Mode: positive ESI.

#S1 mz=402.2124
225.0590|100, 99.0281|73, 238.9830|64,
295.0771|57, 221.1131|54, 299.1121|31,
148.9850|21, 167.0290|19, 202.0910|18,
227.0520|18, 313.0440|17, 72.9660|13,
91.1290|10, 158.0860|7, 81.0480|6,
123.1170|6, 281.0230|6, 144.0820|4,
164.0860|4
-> Best ion formula, uncertain: C19H32NO8+. Some main peaks are unassigned, so the spectrum may be mixed. tR 6.6 min.

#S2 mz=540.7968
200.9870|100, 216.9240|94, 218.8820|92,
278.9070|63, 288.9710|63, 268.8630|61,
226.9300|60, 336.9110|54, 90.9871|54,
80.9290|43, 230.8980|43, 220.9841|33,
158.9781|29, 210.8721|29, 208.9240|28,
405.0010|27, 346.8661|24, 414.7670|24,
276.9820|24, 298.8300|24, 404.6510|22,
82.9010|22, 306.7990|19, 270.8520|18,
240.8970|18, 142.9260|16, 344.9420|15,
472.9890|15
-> Reads as inorganic or metal-containing ion. tR 6.6 min.

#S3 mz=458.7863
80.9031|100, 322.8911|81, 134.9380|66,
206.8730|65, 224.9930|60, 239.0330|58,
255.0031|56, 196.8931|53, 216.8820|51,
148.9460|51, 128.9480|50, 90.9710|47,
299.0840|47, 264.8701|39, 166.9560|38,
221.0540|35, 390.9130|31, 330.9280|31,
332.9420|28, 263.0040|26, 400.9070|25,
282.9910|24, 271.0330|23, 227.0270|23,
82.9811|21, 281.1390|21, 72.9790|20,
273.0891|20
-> Reads as inorganic or metal-containing ion. tR 6.6 min.

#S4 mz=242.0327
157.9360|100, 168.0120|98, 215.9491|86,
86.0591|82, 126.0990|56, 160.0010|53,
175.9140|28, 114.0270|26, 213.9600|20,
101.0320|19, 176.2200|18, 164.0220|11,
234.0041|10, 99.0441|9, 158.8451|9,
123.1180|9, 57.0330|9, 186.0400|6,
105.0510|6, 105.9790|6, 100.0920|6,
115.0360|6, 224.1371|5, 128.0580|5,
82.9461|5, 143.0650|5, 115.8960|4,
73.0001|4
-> No confident formula. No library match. tR 6.6 min.

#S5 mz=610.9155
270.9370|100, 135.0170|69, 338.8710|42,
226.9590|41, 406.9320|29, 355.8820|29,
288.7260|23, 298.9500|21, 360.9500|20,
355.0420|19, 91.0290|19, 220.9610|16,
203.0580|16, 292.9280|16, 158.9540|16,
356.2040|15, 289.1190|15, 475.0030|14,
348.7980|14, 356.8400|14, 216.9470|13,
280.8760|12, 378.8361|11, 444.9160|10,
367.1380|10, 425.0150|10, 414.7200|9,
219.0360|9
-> Reads as inorganic or metal-containing ion. tR 6.6 min.

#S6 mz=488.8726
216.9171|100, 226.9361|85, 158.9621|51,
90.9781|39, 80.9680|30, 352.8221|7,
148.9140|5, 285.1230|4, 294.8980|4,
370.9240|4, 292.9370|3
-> Reads as inorganic or metal-containing ion. tR 6.6 min.

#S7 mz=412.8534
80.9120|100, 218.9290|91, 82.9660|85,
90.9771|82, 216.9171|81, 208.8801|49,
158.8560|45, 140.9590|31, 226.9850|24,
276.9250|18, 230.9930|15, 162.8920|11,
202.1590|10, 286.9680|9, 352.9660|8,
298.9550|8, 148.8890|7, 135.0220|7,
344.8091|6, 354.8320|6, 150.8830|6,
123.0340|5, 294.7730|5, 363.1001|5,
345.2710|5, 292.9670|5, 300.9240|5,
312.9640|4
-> Reads as inorganic or metal-containing ion. tR 6.6 min.

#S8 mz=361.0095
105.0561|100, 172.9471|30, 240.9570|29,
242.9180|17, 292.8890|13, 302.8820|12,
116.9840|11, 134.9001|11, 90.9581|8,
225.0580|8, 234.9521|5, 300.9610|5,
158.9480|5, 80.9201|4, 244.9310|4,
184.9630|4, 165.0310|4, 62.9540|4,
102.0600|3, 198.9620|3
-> Reads as inorganic or metal-containing ion. tR 6.6 min.

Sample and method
Organism or sample type: Homo sapiens
Mass spectrometer: Orbitrap Eclipse
Material: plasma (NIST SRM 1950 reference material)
Method: MS/MS in quadrupole linear ion trap
Study: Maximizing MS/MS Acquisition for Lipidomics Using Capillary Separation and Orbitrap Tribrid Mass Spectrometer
Tags: lipidomics, nanoLC, tribrid instrument
